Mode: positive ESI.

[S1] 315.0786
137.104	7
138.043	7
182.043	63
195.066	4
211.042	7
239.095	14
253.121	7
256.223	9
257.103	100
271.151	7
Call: Ion formula probably C10H16N2NaO8+. A better scan would help confirm this. Some main peaks are unassigned, so the spectrum may be mixed. RT = 128 s

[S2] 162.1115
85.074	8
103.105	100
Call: Ion formula probably C7H16NO3+. A better scan would help confirm this. Some main peaks are unassigned, so the spectrum may be mixed. RT = 128 s

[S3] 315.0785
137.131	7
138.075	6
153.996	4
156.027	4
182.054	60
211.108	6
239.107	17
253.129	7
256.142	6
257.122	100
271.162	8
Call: Ion formula probably C10H16N2NaO8+. A better scan would help confirm this. Some main peaks are unassigned, so the spectrum may be mixed. RT = 128 s

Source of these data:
Species: Homo sapiens
Instrument: LTQ Orbitrap Velos (Thermo Scientific)
Study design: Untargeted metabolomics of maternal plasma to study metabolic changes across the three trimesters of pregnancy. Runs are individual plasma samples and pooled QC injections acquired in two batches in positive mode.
Sample: material: maternal plasma
Dataset: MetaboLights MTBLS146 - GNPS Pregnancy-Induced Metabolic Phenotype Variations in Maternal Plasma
Tags: Homo sapiens
Repository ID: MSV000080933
